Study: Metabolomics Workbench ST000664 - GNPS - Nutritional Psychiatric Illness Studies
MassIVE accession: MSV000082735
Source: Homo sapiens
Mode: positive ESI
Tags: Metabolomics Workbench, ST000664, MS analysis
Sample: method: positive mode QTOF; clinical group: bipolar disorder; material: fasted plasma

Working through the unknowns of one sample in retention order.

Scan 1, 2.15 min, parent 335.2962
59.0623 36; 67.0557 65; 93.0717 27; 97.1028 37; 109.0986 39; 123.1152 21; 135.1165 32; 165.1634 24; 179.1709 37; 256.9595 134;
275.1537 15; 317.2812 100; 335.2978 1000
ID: Tentative composition C22H39O2+.

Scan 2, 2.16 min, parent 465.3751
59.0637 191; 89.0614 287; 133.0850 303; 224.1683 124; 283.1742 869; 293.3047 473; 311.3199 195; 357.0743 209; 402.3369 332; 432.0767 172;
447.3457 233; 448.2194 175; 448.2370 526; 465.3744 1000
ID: Fragments with one fitting formula: 89.0614 C4H9O2+. Commonly read as 89.0614 (polyethylene glycol unit), though other structures fit.

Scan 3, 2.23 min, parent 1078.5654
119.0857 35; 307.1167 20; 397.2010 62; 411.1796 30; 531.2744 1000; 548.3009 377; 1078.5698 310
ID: Tentative composition C66H80NO12+. Another ion of the same compound would help confirm this. Much of the strong signal is not assigned to this ion.

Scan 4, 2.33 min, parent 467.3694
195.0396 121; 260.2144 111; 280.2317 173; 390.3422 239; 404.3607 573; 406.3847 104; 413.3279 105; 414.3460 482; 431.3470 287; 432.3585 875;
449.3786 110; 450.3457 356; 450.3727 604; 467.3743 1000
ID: Mass differences fit NH3 to 450.3457.

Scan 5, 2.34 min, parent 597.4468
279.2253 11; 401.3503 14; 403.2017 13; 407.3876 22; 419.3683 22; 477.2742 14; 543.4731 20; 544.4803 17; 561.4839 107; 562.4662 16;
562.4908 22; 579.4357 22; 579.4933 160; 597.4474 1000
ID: Tentative composition C36H62NaO5+. Another ion of the same compound would help confirm this.

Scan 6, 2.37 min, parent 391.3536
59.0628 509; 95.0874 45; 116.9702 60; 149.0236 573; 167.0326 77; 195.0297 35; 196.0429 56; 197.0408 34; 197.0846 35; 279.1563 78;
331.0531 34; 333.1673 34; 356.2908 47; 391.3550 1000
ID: Ion formula C21H47N2O4+; adduct and structure open. Another ion of the same compound would help confirm this.

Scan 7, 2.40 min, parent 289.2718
89.0648 193; 107.0714 1000 C4H11O3+; 236.2046 209; 272.2700 112
ID: Tentative composition C17H37O3+. A better scan would help confirm this. (p = 0.64)

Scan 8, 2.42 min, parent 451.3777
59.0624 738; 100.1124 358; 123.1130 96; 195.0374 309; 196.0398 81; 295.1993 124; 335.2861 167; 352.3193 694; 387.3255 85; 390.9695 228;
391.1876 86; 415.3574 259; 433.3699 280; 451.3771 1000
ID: Tentative composition C28H51O4+. A better scan would help confirm this.

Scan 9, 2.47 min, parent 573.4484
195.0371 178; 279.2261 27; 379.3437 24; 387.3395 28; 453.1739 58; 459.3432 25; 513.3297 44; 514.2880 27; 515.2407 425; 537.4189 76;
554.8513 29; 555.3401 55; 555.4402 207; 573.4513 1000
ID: Tentative composition C36H61O5+. A better scan would help confirm this.

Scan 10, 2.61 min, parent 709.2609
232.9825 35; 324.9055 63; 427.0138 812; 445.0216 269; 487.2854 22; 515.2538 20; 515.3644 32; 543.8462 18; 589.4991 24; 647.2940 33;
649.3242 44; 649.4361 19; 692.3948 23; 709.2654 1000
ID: Unknown.

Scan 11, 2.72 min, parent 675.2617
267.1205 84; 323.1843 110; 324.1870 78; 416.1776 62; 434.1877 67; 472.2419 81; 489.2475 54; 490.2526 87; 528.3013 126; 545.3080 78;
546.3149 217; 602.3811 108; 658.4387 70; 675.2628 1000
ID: Tentative composition C33H50KO8P2+. Another ion of the same compound would help confirm this.

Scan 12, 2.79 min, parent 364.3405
89.0603 239; 133.0860 78; 151.0965 1000 C6H15O4+; 347.3170 275 C20H43O4+ (NH3 lost); 364.3432 219 C20H46NO4+ (precursor)
ID: Tentatively 2-[2-(2-tetradecoxyethoxy)ethoxy]ethanol, CCCCCCCCCCCCCCOCCOCCOCCO or a related isomer (C20H42O4, [M+NH4]+). Likely class: Organooxygen compounds. (p = 0.59).
Candidates for C20H42O4 [M+NH4]+, with the chance of each: 2-[2-(2-tetradecoxyethoxy)ethoxy]ethanol, CCCCCCCCCCCCCCOCCOCCOCCO 0.59; none of these 0.41

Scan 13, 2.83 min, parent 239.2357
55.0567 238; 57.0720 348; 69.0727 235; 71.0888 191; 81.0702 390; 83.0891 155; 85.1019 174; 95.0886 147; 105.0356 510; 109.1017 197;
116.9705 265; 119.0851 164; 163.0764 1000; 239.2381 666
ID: Ion formula C16H31O+; adduct and structure open. A better scan would help confirm this. Much of the strong signal is not assigned to this ion.

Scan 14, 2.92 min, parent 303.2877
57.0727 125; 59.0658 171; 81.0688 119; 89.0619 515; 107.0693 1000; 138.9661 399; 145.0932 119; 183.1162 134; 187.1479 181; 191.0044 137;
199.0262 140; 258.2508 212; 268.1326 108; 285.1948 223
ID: Fragments with one fitting formula: 107.0693 C4H11O3+.

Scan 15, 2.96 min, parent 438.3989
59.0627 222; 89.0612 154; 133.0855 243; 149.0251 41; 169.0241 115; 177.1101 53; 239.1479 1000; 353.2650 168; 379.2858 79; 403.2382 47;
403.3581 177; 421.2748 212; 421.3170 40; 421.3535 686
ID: Fragments with one fitting formula: 169.0241 C6H5N2O4+, 89.0612 C4H9O2+. Commonly read as 89.0612 (polyethylene glycol unit), though other structures fit.

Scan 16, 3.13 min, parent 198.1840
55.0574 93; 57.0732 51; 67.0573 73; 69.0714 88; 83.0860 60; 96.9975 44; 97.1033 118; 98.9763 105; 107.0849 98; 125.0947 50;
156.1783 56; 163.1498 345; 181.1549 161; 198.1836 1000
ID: Fragments with one fitting formula: 83.0860 C6H11+.

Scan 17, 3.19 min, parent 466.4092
57.0725 32; 89.0605 102; 133.0859 115; 177.1169 28; 195.0391 30; 239.1484 215 C10H23O6+; 294.3093 41; 312.3353 28; 343.3203 30; 403.3552 43;
431.3542 105; 449.3836 1000 C25H53O6+ (NH3 lost); 466.4103 772 C25H56NO6+ (precursor)
ID: Tentatively CCCCCCCCCCCCCCCOCCOCCOCCOCCOCCO or a related isomer (C25H52O6, [M+NH4]+). Likely class: Organooxygen compounds. (p = 0.57).
Candidates for C25H52O6 [M+NH4]+, with the chance of each: CCCCCCCCCCCCCCCOCCOCCOCCOCCOCCO 0.57; none of these 0.43

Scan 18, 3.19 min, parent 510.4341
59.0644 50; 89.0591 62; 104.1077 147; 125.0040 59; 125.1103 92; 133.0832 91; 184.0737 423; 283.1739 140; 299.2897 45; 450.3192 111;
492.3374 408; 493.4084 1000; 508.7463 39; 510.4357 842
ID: Mass differences fit NH3 to 493.4084. Fragments with one fitting formula: 104.1077 C5H14NO+, 89.0591 C4H9O2+.

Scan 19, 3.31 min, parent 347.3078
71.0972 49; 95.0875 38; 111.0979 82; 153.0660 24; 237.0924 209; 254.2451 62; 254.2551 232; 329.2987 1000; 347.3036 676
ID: Mass differences fit H2O to 329.2987. Candidate ion formulas, none certain: C22H39N2O+ 0.57; C20H44O2P+ 0.09. The first would be C22H38N2O as [M+H]+.

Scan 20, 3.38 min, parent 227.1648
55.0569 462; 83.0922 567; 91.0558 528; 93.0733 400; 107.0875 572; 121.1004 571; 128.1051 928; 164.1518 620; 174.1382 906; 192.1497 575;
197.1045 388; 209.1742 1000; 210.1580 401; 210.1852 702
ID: Tentative composition C13H23O3+. A better scan would help confirm this. Much of the strong signal is not assigned to this ion.

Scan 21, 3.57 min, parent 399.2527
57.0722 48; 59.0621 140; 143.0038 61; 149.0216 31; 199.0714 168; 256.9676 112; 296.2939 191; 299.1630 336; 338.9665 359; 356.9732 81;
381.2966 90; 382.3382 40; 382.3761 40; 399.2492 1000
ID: Tentative composition C18H40O7P+.

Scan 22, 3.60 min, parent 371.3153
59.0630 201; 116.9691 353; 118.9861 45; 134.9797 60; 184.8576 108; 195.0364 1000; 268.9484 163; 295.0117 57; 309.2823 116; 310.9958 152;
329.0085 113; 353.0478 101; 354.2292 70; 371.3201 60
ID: Tentative composition C22H43O4+. The call may need more than this one scan. Much of the strong signal is not assigned to this ion.

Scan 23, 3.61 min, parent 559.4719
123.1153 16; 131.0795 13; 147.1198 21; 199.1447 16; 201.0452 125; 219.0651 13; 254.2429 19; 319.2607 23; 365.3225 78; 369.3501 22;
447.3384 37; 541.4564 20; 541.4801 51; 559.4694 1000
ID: Tentative composition C36H63O4+. Another ion of the same compound would help confirm this.

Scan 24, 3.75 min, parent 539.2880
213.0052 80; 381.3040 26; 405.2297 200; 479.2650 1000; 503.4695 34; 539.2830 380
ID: Candidate ion formulas, none certain: C28H43O10+ 0.11.

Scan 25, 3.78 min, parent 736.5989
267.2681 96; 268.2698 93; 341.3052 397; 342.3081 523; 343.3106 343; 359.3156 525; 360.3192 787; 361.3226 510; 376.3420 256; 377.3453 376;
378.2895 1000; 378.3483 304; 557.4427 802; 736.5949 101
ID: Candidate ion formulas, none certain: C44H83NO5P+ 0.11.

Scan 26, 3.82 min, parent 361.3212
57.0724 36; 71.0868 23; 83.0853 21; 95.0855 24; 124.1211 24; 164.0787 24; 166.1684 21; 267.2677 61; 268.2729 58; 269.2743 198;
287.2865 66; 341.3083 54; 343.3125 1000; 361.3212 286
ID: Tentative composition C21H43O4+. What was isolated is the M+2 isotope of that ion.

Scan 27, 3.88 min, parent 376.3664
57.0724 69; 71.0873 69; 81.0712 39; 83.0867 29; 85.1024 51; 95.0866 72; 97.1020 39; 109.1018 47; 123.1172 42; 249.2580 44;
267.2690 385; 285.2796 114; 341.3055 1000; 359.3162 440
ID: Fragments with one fitting formula: 95.0866 C7H11+, 85.1024 C6H13+.

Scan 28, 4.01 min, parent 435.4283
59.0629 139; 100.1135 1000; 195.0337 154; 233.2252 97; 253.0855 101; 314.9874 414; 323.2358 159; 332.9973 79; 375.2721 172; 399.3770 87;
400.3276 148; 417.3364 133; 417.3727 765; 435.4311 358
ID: Tentative composition C28H55N2O+. A better scan would help confirm this.

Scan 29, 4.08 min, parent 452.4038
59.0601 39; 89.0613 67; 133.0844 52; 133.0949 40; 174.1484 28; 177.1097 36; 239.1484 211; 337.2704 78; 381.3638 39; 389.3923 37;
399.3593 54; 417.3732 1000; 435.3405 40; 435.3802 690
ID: Mass differences fit NH3 to 435.3802. Fragments with one fitting formula: 89.0613 C4H9O2+.
